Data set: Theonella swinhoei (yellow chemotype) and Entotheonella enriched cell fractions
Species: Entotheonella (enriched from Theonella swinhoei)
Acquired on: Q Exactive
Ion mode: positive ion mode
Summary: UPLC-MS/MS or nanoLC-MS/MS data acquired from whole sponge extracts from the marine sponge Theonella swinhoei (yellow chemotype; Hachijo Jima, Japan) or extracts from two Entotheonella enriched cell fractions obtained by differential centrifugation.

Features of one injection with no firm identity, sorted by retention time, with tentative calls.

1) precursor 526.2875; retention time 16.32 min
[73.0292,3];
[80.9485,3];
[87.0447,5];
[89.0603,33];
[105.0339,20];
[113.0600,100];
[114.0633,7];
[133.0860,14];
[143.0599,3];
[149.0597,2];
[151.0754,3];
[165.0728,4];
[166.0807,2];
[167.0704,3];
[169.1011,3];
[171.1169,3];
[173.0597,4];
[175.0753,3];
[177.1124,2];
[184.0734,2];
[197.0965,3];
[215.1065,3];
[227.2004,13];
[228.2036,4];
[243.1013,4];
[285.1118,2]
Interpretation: Small ions: 113.0600 C6H9O2+, 89.0603 C4H9O2+. Often a marker: 89.0603 (polyethylene glycol unit); isomers are possible.

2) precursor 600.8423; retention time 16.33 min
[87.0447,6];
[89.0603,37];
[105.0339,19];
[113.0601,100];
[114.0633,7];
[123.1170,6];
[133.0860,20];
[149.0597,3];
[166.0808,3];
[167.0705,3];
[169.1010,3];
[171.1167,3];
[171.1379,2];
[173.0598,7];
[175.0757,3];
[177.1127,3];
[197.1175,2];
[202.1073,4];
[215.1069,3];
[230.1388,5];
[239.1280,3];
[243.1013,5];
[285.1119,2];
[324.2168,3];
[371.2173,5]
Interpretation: Small ions: 123.1170 C9H15+, 113.0601 C6H9O2+, 89.0603 C4H9O2+, 87.0447 C4H7O2+. Often a marker: 89.0603 (polyethylene glycol unit); isomers are possible.

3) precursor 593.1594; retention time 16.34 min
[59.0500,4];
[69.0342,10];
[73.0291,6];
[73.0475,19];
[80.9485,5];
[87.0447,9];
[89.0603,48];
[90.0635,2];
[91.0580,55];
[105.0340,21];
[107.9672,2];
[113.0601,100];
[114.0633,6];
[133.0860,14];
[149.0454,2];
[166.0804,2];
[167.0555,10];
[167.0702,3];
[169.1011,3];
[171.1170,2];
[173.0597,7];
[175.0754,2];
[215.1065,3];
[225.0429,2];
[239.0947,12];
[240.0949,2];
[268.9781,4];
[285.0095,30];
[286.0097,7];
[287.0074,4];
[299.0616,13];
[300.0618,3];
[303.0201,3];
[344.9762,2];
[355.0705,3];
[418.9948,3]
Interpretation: Reads as siloxane background ion. This scan alone may not settle the call.

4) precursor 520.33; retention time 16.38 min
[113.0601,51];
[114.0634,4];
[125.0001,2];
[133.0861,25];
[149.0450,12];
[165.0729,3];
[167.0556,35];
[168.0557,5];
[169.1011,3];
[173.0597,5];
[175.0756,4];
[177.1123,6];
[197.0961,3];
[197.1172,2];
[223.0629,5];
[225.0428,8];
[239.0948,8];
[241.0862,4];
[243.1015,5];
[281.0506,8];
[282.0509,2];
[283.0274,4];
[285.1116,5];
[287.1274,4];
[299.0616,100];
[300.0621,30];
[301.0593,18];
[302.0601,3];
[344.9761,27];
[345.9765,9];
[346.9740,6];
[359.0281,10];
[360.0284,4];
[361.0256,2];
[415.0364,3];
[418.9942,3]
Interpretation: Reads as siloxane background ion.

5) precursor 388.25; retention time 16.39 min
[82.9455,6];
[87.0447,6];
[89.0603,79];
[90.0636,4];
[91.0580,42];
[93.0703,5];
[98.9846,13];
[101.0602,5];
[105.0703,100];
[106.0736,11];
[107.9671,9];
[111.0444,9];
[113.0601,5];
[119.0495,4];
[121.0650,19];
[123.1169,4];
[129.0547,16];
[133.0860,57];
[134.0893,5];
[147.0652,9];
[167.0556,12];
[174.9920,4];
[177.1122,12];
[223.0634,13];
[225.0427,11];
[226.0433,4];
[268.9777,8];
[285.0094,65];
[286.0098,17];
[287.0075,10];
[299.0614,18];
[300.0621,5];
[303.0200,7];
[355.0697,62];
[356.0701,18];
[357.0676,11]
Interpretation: Likely magnesium adduct ion: MgC14H37N4O5Na+. This scan alone may not settle the call.

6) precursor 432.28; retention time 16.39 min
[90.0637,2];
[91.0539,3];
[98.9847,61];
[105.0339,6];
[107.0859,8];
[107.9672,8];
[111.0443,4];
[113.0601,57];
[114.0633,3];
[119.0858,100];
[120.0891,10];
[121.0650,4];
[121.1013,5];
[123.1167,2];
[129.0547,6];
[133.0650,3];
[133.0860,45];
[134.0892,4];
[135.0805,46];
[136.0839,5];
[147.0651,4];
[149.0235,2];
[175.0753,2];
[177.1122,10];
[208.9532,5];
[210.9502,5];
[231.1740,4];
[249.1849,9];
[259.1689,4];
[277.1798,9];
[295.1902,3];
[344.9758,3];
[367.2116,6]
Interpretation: Small ions: 119.0858 C9H11+, 113.0601 C6H9O2+, 107.0859 C8H11+.

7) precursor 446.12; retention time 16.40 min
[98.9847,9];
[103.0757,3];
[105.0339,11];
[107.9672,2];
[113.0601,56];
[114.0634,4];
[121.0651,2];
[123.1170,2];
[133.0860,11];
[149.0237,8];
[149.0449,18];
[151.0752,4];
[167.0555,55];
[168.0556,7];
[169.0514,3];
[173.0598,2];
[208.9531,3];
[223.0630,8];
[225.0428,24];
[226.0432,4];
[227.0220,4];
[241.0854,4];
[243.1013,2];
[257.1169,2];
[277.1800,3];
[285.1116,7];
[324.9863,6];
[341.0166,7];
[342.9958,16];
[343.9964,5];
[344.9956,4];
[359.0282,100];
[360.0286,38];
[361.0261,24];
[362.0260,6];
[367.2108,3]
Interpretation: Reads as siloxane background ion.

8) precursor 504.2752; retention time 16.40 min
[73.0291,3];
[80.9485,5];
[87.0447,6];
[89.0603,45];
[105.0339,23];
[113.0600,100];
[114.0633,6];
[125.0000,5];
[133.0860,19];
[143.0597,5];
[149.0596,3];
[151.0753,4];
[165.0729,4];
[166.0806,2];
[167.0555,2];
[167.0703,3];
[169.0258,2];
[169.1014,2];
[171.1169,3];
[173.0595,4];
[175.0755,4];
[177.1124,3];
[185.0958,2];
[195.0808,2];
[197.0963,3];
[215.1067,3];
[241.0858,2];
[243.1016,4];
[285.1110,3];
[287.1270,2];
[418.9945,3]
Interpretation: Small ions: 113.0600 C6H9O2+, 89.0603 C4H9O2+, 87.0447 C4H7O2+. Often a marker: 89.0603 (polyethylene glycol unit); isomers are possible.

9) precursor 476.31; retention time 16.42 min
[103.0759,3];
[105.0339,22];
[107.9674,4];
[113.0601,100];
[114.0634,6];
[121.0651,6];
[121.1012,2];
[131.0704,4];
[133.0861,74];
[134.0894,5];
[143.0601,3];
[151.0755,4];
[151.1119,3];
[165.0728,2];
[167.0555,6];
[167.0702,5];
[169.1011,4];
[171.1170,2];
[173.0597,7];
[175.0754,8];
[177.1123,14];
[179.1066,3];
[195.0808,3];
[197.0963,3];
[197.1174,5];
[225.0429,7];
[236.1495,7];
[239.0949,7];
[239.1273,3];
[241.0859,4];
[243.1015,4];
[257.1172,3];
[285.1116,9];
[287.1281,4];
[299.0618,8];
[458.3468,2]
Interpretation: Small ions: 121.0651 C8H9O+, 113.0601 C6H9O2+.

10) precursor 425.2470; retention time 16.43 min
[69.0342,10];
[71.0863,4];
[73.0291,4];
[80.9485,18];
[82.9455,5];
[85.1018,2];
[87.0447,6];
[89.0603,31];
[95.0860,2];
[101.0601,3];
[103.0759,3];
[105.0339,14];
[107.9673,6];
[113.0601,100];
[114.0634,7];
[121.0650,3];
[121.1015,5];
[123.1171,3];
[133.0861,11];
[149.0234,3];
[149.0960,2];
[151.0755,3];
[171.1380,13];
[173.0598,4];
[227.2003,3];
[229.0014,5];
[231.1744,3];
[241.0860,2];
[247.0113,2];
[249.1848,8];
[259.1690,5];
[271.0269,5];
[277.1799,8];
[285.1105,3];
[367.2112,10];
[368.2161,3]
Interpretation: Small ions: 113.0601 C6H9O2+, 89.0603 C4H9O2+, 87.0447 C4H7O2+, 69.0342 C4H5O+. Often a marker: 89.0603 (polyethylene glycol unit); isomers are possible.

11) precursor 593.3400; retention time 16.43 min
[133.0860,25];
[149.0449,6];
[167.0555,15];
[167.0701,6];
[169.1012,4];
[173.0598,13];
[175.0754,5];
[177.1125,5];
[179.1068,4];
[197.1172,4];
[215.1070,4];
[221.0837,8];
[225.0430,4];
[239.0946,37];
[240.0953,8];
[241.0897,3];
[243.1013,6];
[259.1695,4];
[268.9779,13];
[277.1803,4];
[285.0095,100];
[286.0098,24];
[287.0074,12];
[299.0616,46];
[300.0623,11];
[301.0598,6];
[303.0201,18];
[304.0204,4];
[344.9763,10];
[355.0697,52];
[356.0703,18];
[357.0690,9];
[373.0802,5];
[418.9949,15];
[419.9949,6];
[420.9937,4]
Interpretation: Reads as siloxane background ion.

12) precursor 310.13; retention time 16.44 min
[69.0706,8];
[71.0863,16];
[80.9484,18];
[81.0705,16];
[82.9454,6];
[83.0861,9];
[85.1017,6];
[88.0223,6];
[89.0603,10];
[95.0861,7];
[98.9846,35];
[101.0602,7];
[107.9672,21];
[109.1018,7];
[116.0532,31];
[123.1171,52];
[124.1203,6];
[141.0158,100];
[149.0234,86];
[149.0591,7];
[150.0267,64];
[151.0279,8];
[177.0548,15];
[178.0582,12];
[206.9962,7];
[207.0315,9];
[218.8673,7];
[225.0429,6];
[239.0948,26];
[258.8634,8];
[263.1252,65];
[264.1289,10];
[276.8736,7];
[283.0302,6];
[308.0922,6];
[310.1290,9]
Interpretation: Small ions: 123.1171 C9H15+, 109.1018 C8H13+, 101.0602 C5H9O2+, 95.0861 C7H11+, 89.0603 C4H9O2+, 85.1017 C6H13+, 83.0861 C6H11+, 81.0705 C6H9+, 71.0863 C5H11+, 69.0706 C5H9+.

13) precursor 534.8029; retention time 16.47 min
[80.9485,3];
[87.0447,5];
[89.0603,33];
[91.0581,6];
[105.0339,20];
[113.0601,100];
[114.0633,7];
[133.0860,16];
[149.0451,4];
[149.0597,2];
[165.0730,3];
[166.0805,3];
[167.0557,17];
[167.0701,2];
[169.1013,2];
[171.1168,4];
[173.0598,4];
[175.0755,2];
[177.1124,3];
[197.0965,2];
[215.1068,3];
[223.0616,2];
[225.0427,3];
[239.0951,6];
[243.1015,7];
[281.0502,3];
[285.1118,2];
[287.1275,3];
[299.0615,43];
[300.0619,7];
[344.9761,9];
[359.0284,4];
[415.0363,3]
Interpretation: Small ions: 113.0601 C6H9O2+, 89.0603 C4H9O2+. Often a marker: 89.0603 (polyethylene glycol unit); isomers are possible.

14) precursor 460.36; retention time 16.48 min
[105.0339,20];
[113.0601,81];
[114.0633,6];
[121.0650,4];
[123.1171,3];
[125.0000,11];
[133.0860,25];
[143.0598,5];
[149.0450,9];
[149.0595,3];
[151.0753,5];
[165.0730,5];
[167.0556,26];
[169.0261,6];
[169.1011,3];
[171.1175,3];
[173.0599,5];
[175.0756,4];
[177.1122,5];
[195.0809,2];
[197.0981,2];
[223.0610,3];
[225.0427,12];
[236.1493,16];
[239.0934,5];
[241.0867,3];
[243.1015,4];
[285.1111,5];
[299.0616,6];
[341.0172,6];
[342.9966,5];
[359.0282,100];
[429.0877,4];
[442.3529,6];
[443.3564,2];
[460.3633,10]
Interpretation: Reads as siloxane background ion.

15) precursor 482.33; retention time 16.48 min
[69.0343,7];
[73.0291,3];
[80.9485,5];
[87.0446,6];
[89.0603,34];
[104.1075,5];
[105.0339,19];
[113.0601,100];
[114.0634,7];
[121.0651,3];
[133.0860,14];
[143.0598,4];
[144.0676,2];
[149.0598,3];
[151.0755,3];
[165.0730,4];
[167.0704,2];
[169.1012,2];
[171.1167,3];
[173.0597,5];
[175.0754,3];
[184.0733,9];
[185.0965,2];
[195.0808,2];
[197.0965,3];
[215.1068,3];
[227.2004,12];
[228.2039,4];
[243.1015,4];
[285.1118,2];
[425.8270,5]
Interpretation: Small ions: 113.0601 C6H9O2+, 104.1075 C5H14NO+, 89.0603 C4H9O2+, 87.0446 C4H7O2+, 69.0343 C4H5O+. Often a marker: 89.0603 (polyethylene glycol unit); isomers are possible.

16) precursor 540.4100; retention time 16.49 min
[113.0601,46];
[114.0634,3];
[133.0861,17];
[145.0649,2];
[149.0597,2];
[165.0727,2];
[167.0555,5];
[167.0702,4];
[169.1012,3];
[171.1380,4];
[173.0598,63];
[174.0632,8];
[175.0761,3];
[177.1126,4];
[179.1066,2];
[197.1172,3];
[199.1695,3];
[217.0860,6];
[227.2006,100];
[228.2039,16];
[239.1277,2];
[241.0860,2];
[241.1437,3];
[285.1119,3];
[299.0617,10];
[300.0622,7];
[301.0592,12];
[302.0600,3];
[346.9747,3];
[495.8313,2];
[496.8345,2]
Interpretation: Small ions: 113.0601 C6H9O2+.
